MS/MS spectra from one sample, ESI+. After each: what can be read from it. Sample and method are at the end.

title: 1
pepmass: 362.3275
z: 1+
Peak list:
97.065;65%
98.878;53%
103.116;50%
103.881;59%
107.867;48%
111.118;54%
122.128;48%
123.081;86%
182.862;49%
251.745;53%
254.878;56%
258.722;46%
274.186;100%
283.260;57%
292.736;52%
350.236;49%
Tentative composition C20H44NO4+. This scan alone may not settle the call. RT 10.6 min.

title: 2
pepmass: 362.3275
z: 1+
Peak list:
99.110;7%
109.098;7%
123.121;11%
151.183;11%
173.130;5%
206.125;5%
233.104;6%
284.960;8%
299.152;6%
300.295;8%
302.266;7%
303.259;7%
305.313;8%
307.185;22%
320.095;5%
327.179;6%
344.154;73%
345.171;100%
Tentative composition C20H44NO4+. This scan alone may not settle the call. Much of the strong signal is not assigned to this ion. RT 10.6 min.

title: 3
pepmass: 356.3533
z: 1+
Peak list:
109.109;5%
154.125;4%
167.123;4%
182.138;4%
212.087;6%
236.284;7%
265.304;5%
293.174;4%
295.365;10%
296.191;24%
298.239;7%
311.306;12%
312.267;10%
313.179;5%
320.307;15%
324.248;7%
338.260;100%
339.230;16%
Tentative composition C22H46NO2+. Much of the strong signal is not assigned to this ion. RT 10.6 min.

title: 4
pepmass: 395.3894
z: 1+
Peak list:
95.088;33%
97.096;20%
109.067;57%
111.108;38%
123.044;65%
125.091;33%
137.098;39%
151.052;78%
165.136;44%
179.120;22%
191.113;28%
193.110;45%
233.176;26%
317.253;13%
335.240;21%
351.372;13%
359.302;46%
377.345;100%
Ion formula C26H51O2+; adduct and structure open. This scan alone may not settle the call. Much of the strong signal is not assigned to this ion. RT 10.6 min.

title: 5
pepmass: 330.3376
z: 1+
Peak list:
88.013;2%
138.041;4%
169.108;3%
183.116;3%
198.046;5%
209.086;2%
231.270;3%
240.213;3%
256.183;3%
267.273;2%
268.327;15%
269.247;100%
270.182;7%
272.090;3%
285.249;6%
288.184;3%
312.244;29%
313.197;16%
Tentative composition C20H44NO2+. Much of the strong signal is not assigned to this ion. RT 10.6 min.

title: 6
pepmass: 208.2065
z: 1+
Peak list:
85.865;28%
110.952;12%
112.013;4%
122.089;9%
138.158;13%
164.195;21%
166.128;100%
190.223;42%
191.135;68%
Tentative composition C14H26N+. Much of the strong signal is not assigned to this ion. RT 10.6 min.

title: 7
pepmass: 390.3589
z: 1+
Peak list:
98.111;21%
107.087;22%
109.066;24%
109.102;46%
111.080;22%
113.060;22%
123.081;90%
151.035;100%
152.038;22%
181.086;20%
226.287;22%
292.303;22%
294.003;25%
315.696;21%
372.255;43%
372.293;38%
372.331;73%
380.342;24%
Small ions: 109.102 C8H13+, 109.066 C7H9O+. No confident formula. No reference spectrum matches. RT 10.6 min.

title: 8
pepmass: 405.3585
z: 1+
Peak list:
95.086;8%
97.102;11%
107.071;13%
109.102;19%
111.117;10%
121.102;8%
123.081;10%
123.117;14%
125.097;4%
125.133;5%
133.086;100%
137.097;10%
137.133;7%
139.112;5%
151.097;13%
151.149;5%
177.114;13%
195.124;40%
Likely formula C23H48O5 ([M+H]+, ion C23H49O5+). Class: Organooxygen compounds. Estimated probability 0.93. RT 10.6 min.
Fragment ions: 95.086: C7H11+; 97.102: C7H13+; 107.071: C4H11O3+; 109.102: C8H13+; 111.117: C8H15+; 121.102: C9H13+; 123.081: C8H11O+; 123.117: C9H15+; 125.097: C8H13O+; 125.133: C9H17+; 137.097: C9H13O+; 137.133: C10H17+; 139.112: C9H15O+; 151.097: C6H15O4+; 151.149: C11H19+; 195.124: C8H19O5+
Structure candidates for C23H48O5 [M+H]+, most likely first: 2-[2-[2-(2-pentadecoxyethoxy)ethoxy]ethoxy]ethanol, CCCCCCCCCCCCCCCOCCOCCOCCOCCO: 0.30; other: 0.70

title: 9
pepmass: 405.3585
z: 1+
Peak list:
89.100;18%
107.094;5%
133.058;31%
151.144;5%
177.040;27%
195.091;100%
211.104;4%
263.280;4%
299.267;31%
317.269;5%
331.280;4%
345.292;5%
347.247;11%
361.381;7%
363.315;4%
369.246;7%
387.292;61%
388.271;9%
Ion formula C23H49O5+; adduct and structure open. This scan alone may not settle the call. Much of the strong signal is not assigned to this ion. RT 10.7 min.

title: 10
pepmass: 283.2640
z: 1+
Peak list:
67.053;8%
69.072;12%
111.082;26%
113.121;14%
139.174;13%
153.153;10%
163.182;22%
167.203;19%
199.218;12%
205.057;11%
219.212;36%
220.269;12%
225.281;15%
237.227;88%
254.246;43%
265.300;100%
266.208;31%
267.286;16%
Tentative composition C18H35O2+. Much of the strong signal is not assigned to this ion. RT 10.7 min.

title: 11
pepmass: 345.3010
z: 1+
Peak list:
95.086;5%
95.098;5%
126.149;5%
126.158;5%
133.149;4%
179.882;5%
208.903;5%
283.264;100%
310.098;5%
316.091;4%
Tentatively 2-(2-hydroxyethoxy)ethyl hexadecanoate, CCCCCCCCCCCCCCCC(=O)OCCOCCO or a related isomer (C20H40O4, [M+H]+). Estimated probability 0.54. RT 10.7 min.
Fragment ions: 95.086: C7H11+; 283.264: C18H35O2+ (C2H6O2 lost)
Structure candidates for C20H40O4 [M+H]+, most likely first: 2-(2-hydroxyethoxy)ethyl hexadecanoate, CCCCCCCCCCCCCCCC(=O)OCCOCCO: 0.54; 14-(1-hydroxyethoxy)-3,3,14-trimethylpentadecanoic acid, CC(O)OC(C)(C)CCCCCCCCCCC(C)(C)CC(=O)O: 0.14; other: 0.32

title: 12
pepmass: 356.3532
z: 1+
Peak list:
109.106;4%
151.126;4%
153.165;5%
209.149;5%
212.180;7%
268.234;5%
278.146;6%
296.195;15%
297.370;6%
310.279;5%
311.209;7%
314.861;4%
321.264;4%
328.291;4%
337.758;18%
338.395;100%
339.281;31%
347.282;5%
Tentative composition C22H46NO2+. Much of the strong signal is not assigned to this ion. RT 10.7 min.

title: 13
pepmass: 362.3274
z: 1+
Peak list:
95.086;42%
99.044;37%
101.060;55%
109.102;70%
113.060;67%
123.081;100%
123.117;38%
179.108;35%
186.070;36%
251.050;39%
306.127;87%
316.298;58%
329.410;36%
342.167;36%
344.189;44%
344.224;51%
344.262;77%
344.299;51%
Tentative composition C20H44NO4+. This scan alone may not settle the call. RT 10.7 min.

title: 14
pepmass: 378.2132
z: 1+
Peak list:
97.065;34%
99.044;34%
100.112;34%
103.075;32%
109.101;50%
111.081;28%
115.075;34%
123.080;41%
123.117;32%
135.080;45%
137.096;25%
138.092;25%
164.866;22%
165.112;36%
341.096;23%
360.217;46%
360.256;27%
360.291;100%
Tentative composition C17H32NO8+. This spectrum alone may not be enough to confirm it. Estimated probability 0.59. RT 10.7 min.
Fragment ions: 97.065: C6H9O+; 99.044: C5H7O2+; 103.075: C5H11O2+; 109.101: C8H13+; 111.081: C7H11O+; 115.075: C6H11O2+; 123.080: C8H11O+; 123.117: C9H15+; 135.080: C9H11O+; 137.096: C9H13O+; 165.112: C7H17O4+

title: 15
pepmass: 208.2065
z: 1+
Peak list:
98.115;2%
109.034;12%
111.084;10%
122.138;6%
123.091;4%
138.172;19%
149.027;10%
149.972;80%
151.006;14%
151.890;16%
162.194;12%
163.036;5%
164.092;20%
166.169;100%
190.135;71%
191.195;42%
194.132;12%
Tentative composition C14H26N+. Much of the strong signal is not assigned to this ion. RT 10.8 min.

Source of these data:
Source: Homo sapiens
Acquired on: LTQ Orbitrap Velos
Study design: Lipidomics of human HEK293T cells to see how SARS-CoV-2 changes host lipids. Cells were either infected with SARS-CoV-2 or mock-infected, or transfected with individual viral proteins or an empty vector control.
Strain: HEK293T-ACE2
Material: cells
Treatment: SARS-CoV-2 infection (USA-WA1/2020)
Time: 24 h
Data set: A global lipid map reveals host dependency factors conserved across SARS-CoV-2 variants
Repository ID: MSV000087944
